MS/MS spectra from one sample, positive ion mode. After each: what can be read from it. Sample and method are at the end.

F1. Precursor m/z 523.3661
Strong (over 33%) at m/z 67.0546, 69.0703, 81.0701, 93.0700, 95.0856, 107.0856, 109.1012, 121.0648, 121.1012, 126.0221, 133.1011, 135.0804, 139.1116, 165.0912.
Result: Small ions: 109.1012 C8H13+, 107.0856 C8H11+, 95.0856 C7H11+, 93.0700 C7H9+, 81.0701 C6H9+, 69.0703 C5H9+, 67.0546 C5H7+. Observed at 4.7 min.

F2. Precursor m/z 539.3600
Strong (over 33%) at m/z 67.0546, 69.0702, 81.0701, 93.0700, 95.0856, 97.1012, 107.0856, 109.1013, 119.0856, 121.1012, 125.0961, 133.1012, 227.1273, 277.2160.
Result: Tentative composition C30H51O8+. Confidence 0.88. Observed at 4.7 min.
Peak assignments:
  67.0546 C5H7+
  69.0702 C5H9+
  81.0701 C6H9+
  93.0700 C7H9+
  95.0856 C7H11+
  97.1012 C7H13+
  107.0856 C8H11+
  109.1013 C8H13+
  119.0856 C9H11+
  125.0961 C8H13O+
  227.1273 C12H19O4+
  277.2160 C18H29O2+

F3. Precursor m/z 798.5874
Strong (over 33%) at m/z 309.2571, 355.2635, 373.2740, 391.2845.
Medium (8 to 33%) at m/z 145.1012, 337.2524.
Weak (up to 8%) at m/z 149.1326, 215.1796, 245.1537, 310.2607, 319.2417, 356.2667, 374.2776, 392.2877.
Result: Likely 12-Ketolithocholic acid, CC(CCC(=O)O)C1CCC2C3CCC4CC(O)CCC4(C)C3CC(=O)C12C or a close isomer (C24H38O4, [2M+NH4]+). This ion alone may not settle the call. Confidence 0.78. Observed at 4.7 min.
Peak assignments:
  145.1012 C11H13+
  149.1326 C11H17+
  215.1796 C16H23+
  309.2571 C23H33+
  319.2417 C24H31+
  337.2524 C24H33O+
  355.2635 C24H35O2+
  373.2740 C24H37O3+
  391.2845 C24H39O4+

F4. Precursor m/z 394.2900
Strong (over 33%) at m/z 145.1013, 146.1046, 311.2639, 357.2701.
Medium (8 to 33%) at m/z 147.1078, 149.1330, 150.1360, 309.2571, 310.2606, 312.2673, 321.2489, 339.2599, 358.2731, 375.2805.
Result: Small ions: 149.1330 C11H17+, 145.1013 C11H13+. Observed at 4.7 min.

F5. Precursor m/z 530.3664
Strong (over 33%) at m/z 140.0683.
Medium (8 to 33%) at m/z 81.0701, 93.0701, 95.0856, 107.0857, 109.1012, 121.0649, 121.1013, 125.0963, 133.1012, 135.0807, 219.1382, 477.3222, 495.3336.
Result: Tentative composition C28H52NO8+. Confidence 0.59. Observed at 4.8 min.
Peak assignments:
  81.0701 C6H9+
  93.0701 C7H9+
  95.0856 C7H11+
  107.0857 C8H11+
  109.1012 C8H13+
  121.0649 C8H9O+
  125.0963 C8H13O+
  135.0807 C9H11O+
  219.1382 C14H19O2+
  477.3222 C28H45O6+ (2 H2O + NH3 lost)
  495.3336 C28H47O7+ (H2O + NH3 lost)

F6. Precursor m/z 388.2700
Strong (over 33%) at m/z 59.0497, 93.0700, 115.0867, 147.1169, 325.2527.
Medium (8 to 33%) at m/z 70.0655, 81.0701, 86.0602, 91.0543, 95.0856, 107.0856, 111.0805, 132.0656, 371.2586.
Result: Tentative composition C20H38NO6+. This scan alone may not settle the call. Confidence 0.87. Observed at 4.8 min.
Peak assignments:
  59.0497 C3H7O+
  81.0701 C6H9+
  91.0543 C7H7+
  93.0700 C7H9+
  95.0856 C7H11+
  107.0856 C8H11+
  111.0805 C7H11O+
  147.1169 C11H15+

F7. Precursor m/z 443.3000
Strong (over 33%) at m/z 81.0701, 95.0856, 107.0856, 109.1012, 149.0963, 165.0912, 353.2476, 371.2584, 389.2696, 407.2795, 425.3154.
Medium (8 to 33%) at m/z 93.0700, 125.0961, 133.1012.
Result: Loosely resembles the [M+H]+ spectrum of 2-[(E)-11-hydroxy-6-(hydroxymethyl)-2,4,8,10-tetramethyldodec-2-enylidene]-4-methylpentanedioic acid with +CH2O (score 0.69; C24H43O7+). Ranked ion formulas (unconfirmed): C24H43O7+ (score 0.50, explains 94%). Top candidate: [M+H]+ of C24H42O7. If C24H43O7+: peaks explained: 407.2795 C24H39O5+, 389.2696 C24H37O4+, 371.2584 C24H35O3+, 353.2476 C24H33O2+, 165.0912 C10H13O2+, 149.0963 C10H13O+, 125.0961 C8H13O+, 109.1012 C8H13+, 107.0856 C8H11+, 95.0856 C7H11+, 93.0700 C7H9+, 81.0701 C6H9+. Precursor loses 2 H2O to 407.2795, 3 H2O to 389.2696. Observed at 4.8 min.

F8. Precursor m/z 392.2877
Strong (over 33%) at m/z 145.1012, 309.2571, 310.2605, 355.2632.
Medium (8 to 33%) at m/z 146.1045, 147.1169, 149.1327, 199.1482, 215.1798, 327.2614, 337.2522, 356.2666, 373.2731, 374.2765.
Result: Likely 12-Ketolithocholic acid, CC(CCC(=O)O)C1CCC2C3CCC4CC(O)CCC4(C)C3CC(=O)C12C or a close isomer (C24H38O4, [M+H]+). Likely class: Steroids and steroid derivatives. What was isolated is the M+1 isotope of that ion. Confidence 0.78. Observed at 4.8 min.

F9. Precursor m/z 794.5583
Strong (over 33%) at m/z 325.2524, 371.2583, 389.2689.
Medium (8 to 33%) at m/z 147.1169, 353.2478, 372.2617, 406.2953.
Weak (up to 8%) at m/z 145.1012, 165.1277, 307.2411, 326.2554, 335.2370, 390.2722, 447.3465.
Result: Tentative composition C48H76NO8+. This ion alone may not settle the call. Confidence 0.78. Observed at 4.8 min.
Peak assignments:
  145.1012 C11H13+
  147.1169 C11H15+
  307.2411 C23H31+
  325.2524 C23H33O+
  335.2370 C24H31O+
  353.2478 C24H33O2+
  371.2583 C24H35O3+
  389.2689 C24H37O4+
  406.2953 C24H40NO4+

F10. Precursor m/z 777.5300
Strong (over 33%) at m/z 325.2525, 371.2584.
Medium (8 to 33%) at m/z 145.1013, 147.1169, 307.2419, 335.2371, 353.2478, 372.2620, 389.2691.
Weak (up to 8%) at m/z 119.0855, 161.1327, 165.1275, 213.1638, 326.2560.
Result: Tentative composition C48H73O8+. Confidence 0.90. Observed at 4.8 min.
Peak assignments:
  119.0855 C9H11+
  145.1013 C11H13+
  147.1169 C11H15+
  161.1327 C12H17+
  165.1275 C11H17O+
  307.2419 C23H31+
  325.2525 C23H33O+
  335.2371 C24H31O+
  353.2478 C24H33O2+
  371.2584 C24H35O3+
  389.2691 C24H37O4+

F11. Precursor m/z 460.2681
Strong (over 33%) at m/z 119.0856, 165.0911.
Medium (8 to 33%) at m/z 81.0701, 95.0856, 107.0856, 135.0805, 149.0962.
Weak (up to 8%) at m/z 69.0702, 93.0699, 109.1013, 120.0890, 121.1013, 135.1168, 166.0946.
Result: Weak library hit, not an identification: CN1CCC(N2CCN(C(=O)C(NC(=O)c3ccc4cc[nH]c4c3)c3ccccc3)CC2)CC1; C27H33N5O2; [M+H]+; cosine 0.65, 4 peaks. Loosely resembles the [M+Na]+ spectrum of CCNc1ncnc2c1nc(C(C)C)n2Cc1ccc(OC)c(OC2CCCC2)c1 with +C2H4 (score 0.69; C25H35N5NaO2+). Ranked ion formulas (unconfirmed): C26H38NO6+ (score 0.45, explains 89%). Small ions: 119.0856 C9H11+, 109.1013 C8H13+, 107.0856 C8H11+, 95.0856 C7H11+, 81.0701 C6H9+. Observed at 4.9 min.

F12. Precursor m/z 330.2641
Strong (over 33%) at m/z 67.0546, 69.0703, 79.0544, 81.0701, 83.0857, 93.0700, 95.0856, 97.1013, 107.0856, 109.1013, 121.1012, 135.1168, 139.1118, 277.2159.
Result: [M+NH4]+ of C18H32O4; a weak lead is CCCCCC1OC1CC1OC1CCCCCCCC(=O)O or something close to it. Confidence 0.51. Observed at 4.9 min.
Peak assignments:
  67.0546 C5H7+
  69.0703 C5H9+
  79.0544 C6H7+
  81.0701 C6H9+
  83.0857 C6H11+
  93.0700 C7H9+
  95.0856 C7H11+
  97.1013 C7H13+
  107.0856 C8H11+
  109.1013 C8H13+
  139.1118 C9H15O+
  277.2159 C18H29O2+ (2 H2O + NH3 lost)
Structure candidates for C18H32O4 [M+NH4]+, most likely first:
  41% CCCCCC1OC1CC1OC1CCCCCCCC(=O)O
  59% other

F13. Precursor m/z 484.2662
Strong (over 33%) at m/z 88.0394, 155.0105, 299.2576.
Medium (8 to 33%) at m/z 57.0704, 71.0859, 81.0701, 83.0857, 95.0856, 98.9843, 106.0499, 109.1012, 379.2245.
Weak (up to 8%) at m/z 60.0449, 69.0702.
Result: A weak lead: LPS 15:0, C21H42NO9P, [M+H]+. Confidence 0.59. Observed at 4.9 min.
Peak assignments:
  57.0704 C4H9+
  60.0449 C2H6NO+
  69.0702 C5H9+
  71.0859 C5H11+
  81.0701 C6H9+
  83.0857 C6H11+
  88.0394 C3H6NO2+
  95.0856 C7H11+
  98.9843 H4O4P+
  106.0499 C3H8NO3+
  109.1012 C8H13+
  155.0105 C3H8O5P+
  299.2576 C18H35O3+
  379.2245 C18H36O6P+

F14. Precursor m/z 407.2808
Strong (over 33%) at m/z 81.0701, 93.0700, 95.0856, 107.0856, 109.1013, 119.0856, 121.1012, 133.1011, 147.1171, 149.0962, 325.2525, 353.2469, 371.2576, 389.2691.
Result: Precursor loses H2O to 389.2691. Small ions: 147.1171 C11H15+, 119.0856 C9H11+, 109.1013 C8H13+, 107.0856 C8H11+, 95.0856 C7H11+, 93.0700 C7H9+, 81.0701 C6H9+. Observed at 4.9 min.

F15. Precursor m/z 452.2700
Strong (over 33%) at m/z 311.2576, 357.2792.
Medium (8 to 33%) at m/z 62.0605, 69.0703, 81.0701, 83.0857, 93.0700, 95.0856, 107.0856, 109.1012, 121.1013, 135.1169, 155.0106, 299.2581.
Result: Small ions: 109.1012 C8H13+, 107.0856 C8H11+, 95.0856 C7H11+, 93.0700 C7H9+, 83.0857 C6H11+, 81.0701 C6H9+, 69.0703 C5H9+, 62.0605 C2H8NO+. Observed at 4.9 min.

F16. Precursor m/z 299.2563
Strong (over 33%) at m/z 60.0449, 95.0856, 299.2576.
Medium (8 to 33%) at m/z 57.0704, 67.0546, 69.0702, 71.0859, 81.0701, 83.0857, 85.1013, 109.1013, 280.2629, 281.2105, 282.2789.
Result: Tentative composition C18H35O3+. Confidence 0.80. Observed at 4.9 min.
Peak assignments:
  57.0704 C4H9+
  67.0546 C5H7+
  69.0702 C5H9+
  71.0859 C5H11+
  81.0701 C6H9+
  83.0857 C6H11+
  85.1013 C6H13+
  95.0856 C7H11+
  109.1013 C8H13+
  299.2576 precursor

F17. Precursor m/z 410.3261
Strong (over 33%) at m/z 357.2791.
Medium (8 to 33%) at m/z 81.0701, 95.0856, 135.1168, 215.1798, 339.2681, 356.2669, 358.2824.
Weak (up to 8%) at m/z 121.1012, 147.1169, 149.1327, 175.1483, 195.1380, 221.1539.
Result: Likely Deoxycholic acid, CC(CCC(=O)O)C1CCC2C3CCC4CC(O)CCC4(C)C3CC(O)C12C or a close isomer (C24H40O4, [M+NH4]+). Likely class: Steroids and steroid derivatives. Confidence 0.84. Observed at 5.0 min.
Peak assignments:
  81.0701 C6H9+
  95.0856 C7H11+
  147.1169 C11H15+
  149.1327 C11H17+
  175.1483 C13H19+
  195.1380 C12H19O2+
  215.1798 C16H23+
  221.1539 C14H21O2+
  339.2681 C24H35O+ (H9NO3 lost)
  357.2791 C24H37O2+ (2 H2O + NH3 lost)
Structure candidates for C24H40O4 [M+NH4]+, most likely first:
  41% Deoxycholic acid, CC(CCC(=O)O)C1CCC2C3CCC4CC(O)CCC4(C)C3CC(O)C12C
  8% Hyodeoxycholic acid, CC(CCC(=O)O)C1CCC2C3CC(O)C4CC(O)CCC4(C)C3CCC12C
  8% ChenoDeoxyCholic acid, CC(CCC(=O)O)C1CCC2C3C(O)CC4CC(O)CCC4(C)C3CCC12C
  4% CC(CCC(=O)O)C1CCC2C3CCC4CC(O)CCC4(C)C3C(O)CC12C
  4% 11beta,12beta-Dihydroxy-5beta-cholan-24-oic Acid, CC(CCC(=O)O)C1CCC2C3CCC4CCCCC4(C)C3C(O)C(O)C12C
  35% other

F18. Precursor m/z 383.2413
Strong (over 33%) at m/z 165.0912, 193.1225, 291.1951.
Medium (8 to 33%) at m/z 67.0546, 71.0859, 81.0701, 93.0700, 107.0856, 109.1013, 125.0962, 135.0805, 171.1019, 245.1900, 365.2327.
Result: Likely formula C21H34O6 ([M+H]+, ion C21H35O6+). This scan alone may not settle the call. Confidence 0.72. Observed at 5.0 min.
Peak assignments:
  67.0546 C5H7+
  71.0859 C5H11+
  81.0701 C6H9+
  93.0700 C7H9+
  107.0856 C8H11+
  109.1013 C8H13+
  125.0962 C8H13O+
  135.0805 C9H11O+
  165.0912 C10H13O2+
  171.1019 C9H15O3+
  193.1225 C12H17O2+
  245.1900 C17H25O+
  291.1951 C18H27O3+ (C3H8O3 lost)
  365.2327 C21H33O5+ (H2O lost)

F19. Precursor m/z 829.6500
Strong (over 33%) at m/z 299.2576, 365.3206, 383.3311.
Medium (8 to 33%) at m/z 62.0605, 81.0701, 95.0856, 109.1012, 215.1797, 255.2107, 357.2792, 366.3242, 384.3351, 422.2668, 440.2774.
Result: Small ions: 109.1012 C8H13+, 95.0856 C7H11+, 81.0701 C6H9+, 62.0605 C2H8NO+. Observed at 5.0 min.

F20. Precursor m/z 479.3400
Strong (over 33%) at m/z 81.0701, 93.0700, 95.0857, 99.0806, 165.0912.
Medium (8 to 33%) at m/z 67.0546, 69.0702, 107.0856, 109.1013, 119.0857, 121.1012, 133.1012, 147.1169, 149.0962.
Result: Likely formula C28H46O6 ([M+H]+, ion C28H47O6+). Confidence 0.80. Observed at 5.0 min.
Peak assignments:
  67.0546 C5H7+
  69.0702 C5H9+
  81.0701 C6H9+
  93.0700 C7H9+
  95.0857 C7H11+
  99.0806 C6H11O+
  107.0856 C8H11+
  109.1013 C8H13+
  119.0857 C9H11+
  147.1169 C11H15+
  149.0962 C10H13O+
  165.0912 C10H13O2+

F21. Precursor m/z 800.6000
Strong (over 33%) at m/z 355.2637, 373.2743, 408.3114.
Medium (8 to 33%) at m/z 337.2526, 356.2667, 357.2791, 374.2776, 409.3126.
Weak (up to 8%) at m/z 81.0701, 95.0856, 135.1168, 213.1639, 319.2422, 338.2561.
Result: Tentative composition C48H82NO8+. This ion alone may not settle the call. Confidence 0.65. Observed at 5.0 min.
Peak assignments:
  81.0701 C6H9+
  95.0856 C7H11+
  213.1639 C16H21+
  319.2422 C24H31+
  337.2526 C24H33O+
  355.2637 C24H35O2+
  357.2791 C24H37O2+
  373.2743 C24H37O3+
  408.3114 C24H42NO4+

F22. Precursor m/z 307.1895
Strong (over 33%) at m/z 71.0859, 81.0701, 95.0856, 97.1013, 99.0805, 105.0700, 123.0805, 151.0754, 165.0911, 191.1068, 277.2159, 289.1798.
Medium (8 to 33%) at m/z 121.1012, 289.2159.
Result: Tentative composition C18H27O4+. Confidence 0.88. Observed at 5.0 min.
Peak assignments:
  71.0859 C5H11+
  81.0701 C6H9+
  95.0856 C7H11+
  97.1013 C7H13+
  99.0805 C6H11O+
  105.0700 C8H9+
  123.0805 C8H11O+
  151.0754 C9H11O2+
  165.0911 C10H13O2+
  191.1068 C12H15O2+
  289.1798 C18H25O3+ (H2O lost)

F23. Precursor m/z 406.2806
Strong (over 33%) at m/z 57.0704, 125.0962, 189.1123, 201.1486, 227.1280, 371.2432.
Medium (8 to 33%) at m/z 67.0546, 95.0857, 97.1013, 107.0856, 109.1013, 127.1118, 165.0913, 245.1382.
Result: Tentative composition C20H40NO7+. Observed at 5.0 min.
Peak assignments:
  57.0704 C4H9+
  67.0546 C5H7+
  95.0857 C7H11+
  97.1013 C7H13+
  107.0856 C8H11+
  109.1013 C8H13+
  125.0962 C8H13O+
  127.1118 C8H15O+
  165.0913 C10H13O2+
  189.1123 C9H17O4+
  201.1486 C11H21O3+
  245.1382 C12H21O5+
  371.2432 C20H35O6+ (H2O + NH3 lost)

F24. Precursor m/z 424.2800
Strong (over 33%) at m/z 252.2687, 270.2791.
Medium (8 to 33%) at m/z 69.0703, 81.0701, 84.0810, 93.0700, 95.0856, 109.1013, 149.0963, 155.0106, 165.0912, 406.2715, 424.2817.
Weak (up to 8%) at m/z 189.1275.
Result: Probably LPE O-15:1, C20H42NO6P, as [M+H]+. Confidence 0.71. Observed at 5.0 min.
Peak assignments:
  69.0703 C5H9+
  81.0701 C6H9+
  84.0810 C5H10N+
  93.0700 C7H9+
  95.0856 C7H11+
  109.1013 C8H13+
  149.0963 C10H13O+
  155.0106 C3H8O5P+
  165.0912 C10H13O2+
  189.1275 C13H17O+
  252.2687 C17H34N+
  270.2791 C17H36NO+
  406.2715 C20H41NO5P+ (H2O lost)
  424.2817 precursor

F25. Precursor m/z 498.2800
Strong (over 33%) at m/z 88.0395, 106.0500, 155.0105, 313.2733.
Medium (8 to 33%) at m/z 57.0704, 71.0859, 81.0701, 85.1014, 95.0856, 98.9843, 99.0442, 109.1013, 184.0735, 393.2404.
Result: Probably LPS 16:0, C22H44NO9P, as [M+H]+. This scan alone may not settle the call. Confidence 0.75. Observed at 5.1 min.
Peak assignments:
  57.0704 C4H9+
  71.0859 C5H11+
  81.0701 C6H9+
  85.1014 C6H13+
  88.0395 C3H6NO2+
  95.0856 C7H11+
  98.9843 H4O4P+
  99.0442 C5H7O2+
  106.0500 C3H8NO3+
  109.1013 C8H13+
  155.0105 C3H8O5P+
  184.0735 C5H15NO4P+
  313.2733 C19H37O3+
  393.2404 C19H38O6P+

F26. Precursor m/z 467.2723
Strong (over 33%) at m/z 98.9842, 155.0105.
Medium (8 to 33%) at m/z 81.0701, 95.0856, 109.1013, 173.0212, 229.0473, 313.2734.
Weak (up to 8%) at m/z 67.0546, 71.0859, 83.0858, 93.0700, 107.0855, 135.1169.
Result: Small ions: 109.1013 C8H13+, 107.0855 C8H11+, 95.0856 C7H11+, 93.0700 C7H9+, 83.0858 C6H11+, 81.0701 C6H9+, 71.0859 C5H11+, 67.0546 C5H7+. Observed at 5.1 min.

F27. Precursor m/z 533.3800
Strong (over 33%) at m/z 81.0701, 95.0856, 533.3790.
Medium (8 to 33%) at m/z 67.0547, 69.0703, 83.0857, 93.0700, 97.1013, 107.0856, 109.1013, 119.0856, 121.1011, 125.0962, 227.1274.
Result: Ranked ion formulas (unconfirmed): C27H53N2O8+ (score 0.19, explains 100%). Small ions: 119.0856 C9H11+, 109.1013 C8H13+, 107.0856 C8H11+, 97.1013 C7H13+, 95.0856 C7H11+, 93.0700 C7H9+, 83.0857 C6H11+, 81.0701 C6H9+, 69.0703 C5H9+, 67.0547 C5H7+. Observed at 5.1 min.

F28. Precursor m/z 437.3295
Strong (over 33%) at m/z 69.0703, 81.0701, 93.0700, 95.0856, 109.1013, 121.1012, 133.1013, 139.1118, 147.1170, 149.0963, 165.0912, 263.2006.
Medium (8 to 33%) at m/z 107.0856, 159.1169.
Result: Ranked ion formulas (unconfirmed): C23H49O5S+ (score 0.09, explains 95%). Small ions: 159.1169 C12H15+, 147.1170 C11H15+, 109.1013 C8H13+, 107.0856 C8H11+, 95.0856 C7H11+, 93.0700 C7H9+, 81.0701 C6H9+, 69.0703 C5H9+. Observed at 5.1 min.

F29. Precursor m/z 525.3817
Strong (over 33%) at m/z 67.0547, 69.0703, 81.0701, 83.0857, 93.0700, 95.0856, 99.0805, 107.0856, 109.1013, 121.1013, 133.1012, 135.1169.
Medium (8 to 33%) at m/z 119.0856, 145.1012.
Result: Tentative composition C30H53O7+. Confidence 0.74. Observed at 5.1 min.
Peak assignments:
  67.0547 C5H7+
  69.0703 C5H9+
  81.0701 C6H9+
  83.0857 C6H11+
  93.0700 C7H9+
  95.0856 C7H11+
  99.0805 C6H11O+
  107.0856 C8H11+
  109.1013 C8H13+
  119.0856 C9H11+
  145.1012 C11H13+
Structure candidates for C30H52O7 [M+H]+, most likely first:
  10% Cubensic acid, CCC(C)CC(C=C(C)C(O)C(C)C=CC(O)C(C)C=CC(O)C(C)C=C(C)C(O)C(C)C(=O)O)CO
  90% other

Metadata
Source: Homo sapiens
Instrument: Q Exactive
Sample metadata: extract: ethanol-water (9:1); material: feces; clinical group: healthy; method: C18 positive ESI, Q Exactive
Dataset: Amerindians UrbanizationGradient
Tags: feces, urine, skin, urban
MassIVE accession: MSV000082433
